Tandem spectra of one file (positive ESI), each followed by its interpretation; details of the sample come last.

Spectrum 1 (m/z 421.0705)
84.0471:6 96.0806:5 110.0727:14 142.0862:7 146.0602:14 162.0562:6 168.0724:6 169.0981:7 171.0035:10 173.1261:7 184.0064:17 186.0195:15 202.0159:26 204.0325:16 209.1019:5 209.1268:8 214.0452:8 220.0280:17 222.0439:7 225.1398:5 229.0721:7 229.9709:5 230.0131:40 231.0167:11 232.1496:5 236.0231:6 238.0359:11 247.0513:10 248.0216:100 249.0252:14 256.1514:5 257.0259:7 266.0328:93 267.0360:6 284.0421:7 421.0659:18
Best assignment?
Formula candidates: C18H17N2O8S+ 0.25. Low-mass fragments fit 96.0806 C6H10N+. RT = 2.6 min

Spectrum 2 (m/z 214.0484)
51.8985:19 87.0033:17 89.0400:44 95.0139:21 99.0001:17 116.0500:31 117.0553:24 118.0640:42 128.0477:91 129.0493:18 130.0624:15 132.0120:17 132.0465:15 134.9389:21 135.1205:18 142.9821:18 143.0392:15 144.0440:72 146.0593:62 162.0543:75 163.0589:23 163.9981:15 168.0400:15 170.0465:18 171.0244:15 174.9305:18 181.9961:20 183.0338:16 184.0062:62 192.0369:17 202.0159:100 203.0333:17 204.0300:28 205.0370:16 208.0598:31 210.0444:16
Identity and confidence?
Losses from the precursor: C3H2O3 to 128.0477. Low-mass fragments fit 116.0500 C8H6N+. RT = 2.6 min

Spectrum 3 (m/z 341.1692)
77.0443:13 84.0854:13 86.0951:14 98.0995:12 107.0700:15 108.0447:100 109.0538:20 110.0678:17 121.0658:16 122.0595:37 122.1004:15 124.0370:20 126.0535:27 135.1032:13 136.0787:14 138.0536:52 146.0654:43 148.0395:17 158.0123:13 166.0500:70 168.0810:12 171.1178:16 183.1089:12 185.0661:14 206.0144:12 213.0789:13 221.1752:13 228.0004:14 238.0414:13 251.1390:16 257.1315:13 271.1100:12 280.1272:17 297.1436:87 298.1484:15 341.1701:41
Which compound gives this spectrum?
Low-mass fragments fit 121.0658 C8H9O+, 107.0700 C4H11O3+, 86.0951 C5H12N+. RT = 2.4 min

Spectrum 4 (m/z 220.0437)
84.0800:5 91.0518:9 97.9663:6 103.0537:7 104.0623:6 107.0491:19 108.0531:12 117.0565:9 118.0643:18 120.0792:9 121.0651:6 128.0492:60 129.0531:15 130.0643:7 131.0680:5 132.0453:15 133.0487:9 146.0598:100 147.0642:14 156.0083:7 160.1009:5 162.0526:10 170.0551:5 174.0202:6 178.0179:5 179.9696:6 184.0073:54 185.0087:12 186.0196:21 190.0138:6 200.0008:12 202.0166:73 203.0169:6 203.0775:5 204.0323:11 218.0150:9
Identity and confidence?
Tentative composition C11H10NO2S+. A better scan would help confirm this. RT = 2.6 min

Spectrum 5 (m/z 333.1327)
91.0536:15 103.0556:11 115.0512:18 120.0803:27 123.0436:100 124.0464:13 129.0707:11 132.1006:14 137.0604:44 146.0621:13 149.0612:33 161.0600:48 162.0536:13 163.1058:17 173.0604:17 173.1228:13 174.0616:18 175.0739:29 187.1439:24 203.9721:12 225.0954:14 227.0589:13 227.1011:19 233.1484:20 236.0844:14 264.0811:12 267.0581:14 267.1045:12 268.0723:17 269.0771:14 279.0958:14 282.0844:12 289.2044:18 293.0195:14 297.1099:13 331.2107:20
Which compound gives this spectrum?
Losses from the precursor: 2 H2O to 297.1099. Low-mass fragments fit 129.0707 C10H9+, 120.0803 C8H10N+. RT = 2.7 min

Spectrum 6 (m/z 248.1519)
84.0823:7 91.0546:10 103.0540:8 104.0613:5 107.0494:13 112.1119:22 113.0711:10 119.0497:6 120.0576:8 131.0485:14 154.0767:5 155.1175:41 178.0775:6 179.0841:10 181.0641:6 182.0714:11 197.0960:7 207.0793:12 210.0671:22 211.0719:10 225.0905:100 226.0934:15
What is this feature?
Low-mass fragments fit 113.0711 C5H9N2O+, 112.1119 C7H14N+. RT = 2.8 min

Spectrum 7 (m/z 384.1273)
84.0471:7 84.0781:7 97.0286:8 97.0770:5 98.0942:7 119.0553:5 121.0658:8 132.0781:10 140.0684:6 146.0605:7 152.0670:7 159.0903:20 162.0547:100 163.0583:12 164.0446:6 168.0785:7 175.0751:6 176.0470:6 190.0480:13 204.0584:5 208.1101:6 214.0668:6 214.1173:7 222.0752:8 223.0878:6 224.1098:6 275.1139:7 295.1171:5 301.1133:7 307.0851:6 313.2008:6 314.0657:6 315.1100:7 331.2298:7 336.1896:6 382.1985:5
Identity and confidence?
Tentative composition C17H22NO9+. A better scan would help confirm this. RT = 2.8 min.
Peak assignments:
- 97.0286 C5H5O2+
- 121.0658 C8H9O+
- 146.0605 C9H8NO+
- 162.0547 C9H8NO2+
- 175.0751 C11H11O2+
- 190.0480 C10H8NO3+
- 208.1101 C15H14N+
- 222.0752 C11H12NO4+
- 295.1171 C15H19O6+ (loss of C2H3NO3)
- 314.0657 C16H12NO6+ (loss of CH10O3)

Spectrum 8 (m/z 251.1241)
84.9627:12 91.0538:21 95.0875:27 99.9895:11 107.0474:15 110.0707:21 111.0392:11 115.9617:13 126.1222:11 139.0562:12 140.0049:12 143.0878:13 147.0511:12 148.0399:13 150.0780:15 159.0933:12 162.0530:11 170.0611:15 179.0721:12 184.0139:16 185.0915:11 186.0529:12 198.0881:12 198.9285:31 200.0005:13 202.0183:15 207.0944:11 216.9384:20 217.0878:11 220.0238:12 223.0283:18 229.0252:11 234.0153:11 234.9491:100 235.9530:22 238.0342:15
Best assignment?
Tentative composition C12H20NaO4+. The call may need more than this one scan. Much of the strong signal is not assigned to this ion. RT = 2.8 min

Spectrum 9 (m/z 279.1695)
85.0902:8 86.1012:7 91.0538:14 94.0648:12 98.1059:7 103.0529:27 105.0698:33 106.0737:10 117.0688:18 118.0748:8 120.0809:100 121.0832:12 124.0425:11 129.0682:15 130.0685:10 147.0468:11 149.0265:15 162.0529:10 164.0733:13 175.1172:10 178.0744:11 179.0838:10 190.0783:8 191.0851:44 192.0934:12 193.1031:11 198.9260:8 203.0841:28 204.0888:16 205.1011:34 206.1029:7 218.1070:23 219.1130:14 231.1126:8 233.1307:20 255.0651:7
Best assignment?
Tentative composition C15H23N2O3+. RT = 2.8 min.
Peak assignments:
- 91.0538 C7H7+
- 94.0648 C6H8N+
- 103.0529 C8H7+
- 105.0698 C8H9+
- 117.0688 C9H9+
- 120.0809 C8H10N+
- 179.0838 C14H11+
- 219.1130 C12H15N2O2+ (loss of C3H8O)
- 231.1126 C13H15N2O2+ (loss of C2H8O)

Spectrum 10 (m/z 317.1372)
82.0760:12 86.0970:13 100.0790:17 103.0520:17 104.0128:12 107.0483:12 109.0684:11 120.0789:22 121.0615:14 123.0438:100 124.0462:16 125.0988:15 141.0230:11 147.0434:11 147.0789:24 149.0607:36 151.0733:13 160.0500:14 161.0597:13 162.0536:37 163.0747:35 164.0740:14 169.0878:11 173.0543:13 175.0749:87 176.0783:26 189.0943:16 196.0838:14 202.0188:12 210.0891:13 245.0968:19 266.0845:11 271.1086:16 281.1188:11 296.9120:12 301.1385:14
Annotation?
Low-mass fragments fit 86.0970 C5H12N+. RT = 2.8 min

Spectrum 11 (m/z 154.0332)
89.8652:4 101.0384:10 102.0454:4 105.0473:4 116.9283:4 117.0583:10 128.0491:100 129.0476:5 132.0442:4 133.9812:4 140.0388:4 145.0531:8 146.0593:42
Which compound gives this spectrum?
Not annotated. RT = 2.4 min

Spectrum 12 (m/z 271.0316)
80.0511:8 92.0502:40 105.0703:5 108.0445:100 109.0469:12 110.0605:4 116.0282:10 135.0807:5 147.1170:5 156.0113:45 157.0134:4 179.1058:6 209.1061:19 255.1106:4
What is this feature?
[M+H]+ of C9H10N4O2S2; best candidate, uncertain: sulfamethizole, Cc1nnc(NS(=O)(=O)c2ccc(N)cc2)s1. A better scan would help confirm this. RT = 2.7 min.
Ranked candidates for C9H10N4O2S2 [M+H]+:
- sulfamethizole, Cc1nnc(NS(=O)(=O)c2ccc(N)cc2)s1: 0.54
- other: 0.46
Peak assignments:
- 92.0502 C6H6N+
- 108.0445 C6H6NO+
- 110.0605 C6H8NO+
- 116.0282 C3H6N3S+
- 156.0113 C6H6NO2S+

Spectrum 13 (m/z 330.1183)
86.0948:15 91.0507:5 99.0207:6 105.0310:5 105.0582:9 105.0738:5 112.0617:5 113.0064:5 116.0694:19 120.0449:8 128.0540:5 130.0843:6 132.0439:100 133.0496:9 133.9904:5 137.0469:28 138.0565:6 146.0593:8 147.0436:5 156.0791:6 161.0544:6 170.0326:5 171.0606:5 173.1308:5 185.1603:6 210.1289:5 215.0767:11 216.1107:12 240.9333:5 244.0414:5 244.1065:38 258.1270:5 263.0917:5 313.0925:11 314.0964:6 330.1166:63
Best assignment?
Tentative composition C15H16N5O4+. A better scan would help confirm this. RT = 2.4 min.
Peak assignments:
- 91.0507 C2H7N2O2+
- 116.0694 C5H10NO2+
- 120.0449 C7H6NO+
- 132.0439 C8H6NO+
- 146.0593 C9H8NO+
- 147.0436 C9H7O2+
- 156.0791 C11H10N+
- 161.0544 C5H9N2O4+
- 215.0767 C7H11N4O4+
- 244.1065 C13H14N3O2+ (loss of C2H2N2O2)
- 313.0925 C15H13N4O4+ (loss of NH3)
- 330.1166 C15H16N5O4+ (precursor)

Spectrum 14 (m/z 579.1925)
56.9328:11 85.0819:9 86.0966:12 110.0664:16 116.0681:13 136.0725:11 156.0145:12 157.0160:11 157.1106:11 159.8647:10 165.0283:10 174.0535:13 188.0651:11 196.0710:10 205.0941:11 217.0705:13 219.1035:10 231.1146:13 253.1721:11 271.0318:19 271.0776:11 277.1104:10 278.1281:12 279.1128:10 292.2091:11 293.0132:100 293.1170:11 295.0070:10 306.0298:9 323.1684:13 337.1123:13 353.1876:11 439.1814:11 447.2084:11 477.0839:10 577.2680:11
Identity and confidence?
Low-mass fragments fit 86.0966 C5H12N+. RT = 2.7 min

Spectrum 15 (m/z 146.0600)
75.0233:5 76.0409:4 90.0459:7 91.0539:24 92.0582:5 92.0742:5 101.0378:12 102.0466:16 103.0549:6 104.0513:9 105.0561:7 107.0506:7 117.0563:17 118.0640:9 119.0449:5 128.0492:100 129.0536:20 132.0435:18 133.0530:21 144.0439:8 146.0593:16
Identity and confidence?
The ion is C9H8NO+. A better scan would help confirm this. RT = 2.5 min.
Peak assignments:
- 91.0539 C7H7+ (loss of C2HNO)
- 101.0378 C8H5+ (loss of CH3NO)
- 103.0549 C8H7+ (loss of HNCO)
- 118.0640 C8H8N+ (loss of CO)
- 128.0492 C9H6N+ (loss of H2O)
- 132.0435 C8H6NO+ (loss of CH2)
- 146.0593 C9H8NO+ (precursor)

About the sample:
Organism: Mus musculus
MS platform: maXis
Study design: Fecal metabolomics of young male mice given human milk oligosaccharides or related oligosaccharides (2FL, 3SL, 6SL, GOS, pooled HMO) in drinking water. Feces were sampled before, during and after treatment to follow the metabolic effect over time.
Treatment: drinking water only (control)
Time: day after treatment: d8
Treatment stage: Post-treatment
Material: feces
Method: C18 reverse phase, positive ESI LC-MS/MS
